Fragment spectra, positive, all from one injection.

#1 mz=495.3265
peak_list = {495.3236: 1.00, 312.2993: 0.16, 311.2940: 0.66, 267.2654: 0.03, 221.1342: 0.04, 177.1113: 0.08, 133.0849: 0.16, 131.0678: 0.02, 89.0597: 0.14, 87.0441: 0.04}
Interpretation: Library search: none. Formula: undetermined. Small ions: 89.0597 C4H9O2+, 87.0441 C4H7O2+. Commonly read as 89.0597 (polyethylene glycol unit), though other structures fit. It comes off at 7.9 min.

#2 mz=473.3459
peak_list = {470.3576: 0.08, 312.2951: 0.14, 311.2935: (1.00, "C20H39O2+"), 227.1928: 0.12, 175.1322: (0.07, "C9H19O3+"), 133.0856: 0.31, 117.0899: (0.15, "C6H13O2+"), 115.1103: (0.10, "C7H15O+"), 89.0597: 0.49, 87.0449: 0.09}
Interpretation: Best ion formula, uncertain: C26H49O7+. Confidence 0.58. It comes off at 7.9 min.
Structure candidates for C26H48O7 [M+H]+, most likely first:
  2,2-dicyclohexyl-1,4,7,10,13,16,19-heptaoxacyclohenicosane, C1CCC(C2(C3CCCCC3)COCCOCCOCCOCCOCCOCCO2)CC1 38%
  not listed 62%

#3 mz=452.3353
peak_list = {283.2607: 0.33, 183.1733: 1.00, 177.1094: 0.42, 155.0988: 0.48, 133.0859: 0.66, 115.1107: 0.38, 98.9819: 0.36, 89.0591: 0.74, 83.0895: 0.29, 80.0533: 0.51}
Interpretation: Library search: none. Formula: undetermined. Small ions: 133.0859 C6H13O3+, 89.0591 C4H9O2+. Commonly read as 133.0859 (polyethylene glycol unit), 89.0591 (polyethylene glycol unit), though other structures fit. It comes off at 7.7 min.

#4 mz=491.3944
peak_list = {321.1298: 0.07, 312.2940: 0.14, 311.2930: (1.00, "C20H39O2+"), 298.2806: 0.06, 297.2744: 0.13, 227.1990: (0.08, "C14H27O2+"), 177.1116: 0.09, 155.1044: 0.05, 133.0848: 0.14, 89.0589: 0.14}
Interpretation: Ion C27H55O7+, likely [M+H]+ of C27H54O7; structure open. This scan alone may not settle the call. Confidence 0.92. It comes off at 7.9 min.
Structure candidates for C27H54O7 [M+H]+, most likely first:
  CCCCCCCCCCCCCCCCC(=O)OCCOCCOCCOCCOCCO (in silico) 15%
  not listed 85%

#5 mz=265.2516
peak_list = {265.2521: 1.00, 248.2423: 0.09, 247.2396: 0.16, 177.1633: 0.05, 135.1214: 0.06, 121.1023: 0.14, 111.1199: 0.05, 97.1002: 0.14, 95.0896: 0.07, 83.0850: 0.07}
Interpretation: Tentatively the lipid FA 18:1 (C18H34O2, [M+H-H2O]+). It comes off at 7.7 min.

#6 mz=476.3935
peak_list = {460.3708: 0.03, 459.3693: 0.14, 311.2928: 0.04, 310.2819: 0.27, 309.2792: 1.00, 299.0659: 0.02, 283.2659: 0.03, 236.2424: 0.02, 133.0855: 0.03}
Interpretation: Best ion formula, uncertain: C26H54NO6+. This scan alone may not settle the call. Some main peaks are unassigned, so the spectrum may be mixed. It comes off at 7.7 min.

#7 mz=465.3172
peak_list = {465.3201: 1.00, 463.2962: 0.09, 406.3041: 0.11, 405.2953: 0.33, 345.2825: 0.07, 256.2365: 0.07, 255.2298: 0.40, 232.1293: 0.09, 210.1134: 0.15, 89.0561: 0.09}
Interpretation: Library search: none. Formula: undetermined. Neutral losses: C2H4O2 to 405.2953. It comes off at 7.7 min.

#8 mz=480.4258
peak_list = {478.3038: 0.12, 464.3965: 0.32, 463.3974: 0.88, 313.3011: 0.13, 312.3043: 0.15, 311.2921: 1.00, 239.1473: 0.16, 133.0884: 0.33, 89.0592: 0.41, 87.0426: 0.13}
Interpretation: Best ion formula, uncertain: C26H58NO6+. It comes off at 8.0 min.

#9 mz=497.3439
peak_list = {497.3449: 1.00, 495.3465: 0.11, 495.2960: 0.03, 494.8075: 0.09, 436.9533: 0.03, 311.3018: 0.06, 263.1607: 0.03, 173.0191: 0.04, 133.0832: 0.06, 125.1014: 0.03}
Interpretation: Best ion formula, uncertain: C28H49O7+. This scan alone may not settle the call. It comes off at 7.9 min.

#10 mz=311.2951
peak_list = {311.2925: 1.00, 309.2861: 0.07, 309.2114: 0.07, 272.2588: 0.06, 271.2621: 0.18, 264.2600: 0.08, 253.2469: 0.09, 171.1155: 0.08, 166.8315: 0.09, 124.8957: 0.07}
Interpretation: Best ion formula, uncertain: C20H39O2+. It comes off at 7.9 min.

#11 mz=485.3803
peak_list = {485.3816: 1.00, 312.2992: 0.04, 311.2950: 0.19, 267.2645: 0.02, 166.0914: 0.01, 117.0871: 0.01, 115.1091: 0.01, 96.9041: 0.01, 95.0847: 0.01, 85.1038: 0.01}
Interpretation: Best ion formula, uncertain: C28H53O6+. This scan alone may not settle the call. It comes off at 7.9 min.

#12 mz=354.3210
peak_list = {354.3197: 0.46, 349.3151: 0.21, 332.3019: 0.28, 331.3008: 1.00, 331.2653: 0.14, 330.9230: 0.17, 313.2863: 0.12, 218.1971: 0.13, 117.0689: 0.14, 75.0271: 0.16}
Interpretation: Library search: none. Formula: undetermined. Small ions: 117.0689 C9H9+. It comes off at 7.8 min.

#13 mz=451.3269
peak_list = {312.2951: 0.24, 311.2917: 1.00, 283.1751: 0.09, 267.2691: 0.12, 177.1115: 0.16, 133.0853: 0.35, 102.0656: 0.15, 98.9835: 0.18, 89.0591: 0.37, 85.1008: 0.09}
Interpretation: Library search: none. Formula: undetermined. Small ions: 89.0591 C4H9O2+, 85.1008 C6H13+. Commonly read as 89.0591 (polyethylene glycol unit), though other structures fit. It comes off at 7.9 min.

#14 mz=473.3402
peak_list = {313.3012: 0.04, 312.2971: 0.22, 311.2937: (1.00, "C20H39O2+"), 265.1676: 0.05, 177.1114: 0.19, 155.0974: 0.03, 133.0841: 0.23, 117.0909: 0.04, 115.1111: (0.09, "C7H15O+"), 89.0585: 0.25}
Interpretation: [M+Na]+ of C31H46O2; a weak lead is Phylloquinone, CC(=CCC1=C(C)C(=O)c2ccccc2C1=O)CCCC(C)CCCC(C)CCCC(C)C or something close to it. This scan alone may not settle the call. Confidence 0.52. It comes off at 7.9 min.
Structure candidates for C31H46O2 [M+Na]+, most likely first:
  Phylloquinone, CC(=CCC1=C(C)C(=O)c2ccccc2C1=O)CCCC(C)CCCC(C)CCCC(C)C 52%
  Cc1c2c(c3ccccc3c1O)OC(C)(CCCC(C)CCCC(C)CCCC(C)C)C=C2 4%
  not listed 44%

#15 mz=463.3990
peak_list = {463.3969: (0.53, "C26H55O6+ (precursor)"), 313.3091: (0.13, "C20H41O2+"), 312.3048: 0.19, 311.2969: 1.00, 239.1485: (0.15, "C10H23O6+"), 151.1505: 0.09, 133.0846: 0.58, 97.1007: (0.13, "C7H13+"), 89.0585: 0.36, 83.0828: 0.11}
Interpretation: Ion C26H55O6+, likely [M+H]+ of C26H54O6; structure open. This scan alone may not settle the call. Confidence 0.78. It comes off at 7.9 min.
Structure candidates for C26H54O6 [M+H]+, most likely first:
  2-[2-[2-[2-(2-hexadecoxyethoxy)ethoxy]ethoxy]ethoxy]ethanol, CCCCCCCCCCCCCCCCOCCOCCOCCOCCOCCO 30%
  CCCCCCCCCCOCCOCCOCCOCCOCCOCCCCCC 7%
  CCCCCCCCOCCOCCOCCOCCOCCOCCCCCCCC 5%
  CCCCCCCCCCCCCC(CC)OCCOCCOCCOCCOCCO 4%
  CCCCCCCCC(CCCCCC)COCCOCCOCCOCCOCCO 4%
  not listed 50%

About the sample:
Sample origin: Homo sapiens
Instrument: maXis impact HD
Preparation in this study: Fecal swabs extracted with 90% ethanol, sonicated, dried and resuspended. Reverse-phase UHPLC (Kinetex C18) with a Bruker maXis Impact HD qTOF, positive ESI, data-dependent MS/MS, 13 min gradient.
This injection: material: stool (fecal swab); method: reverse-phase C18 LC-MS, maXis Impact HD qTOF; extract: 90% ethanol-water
Study: American Gut Phase 1 - Metabolomics
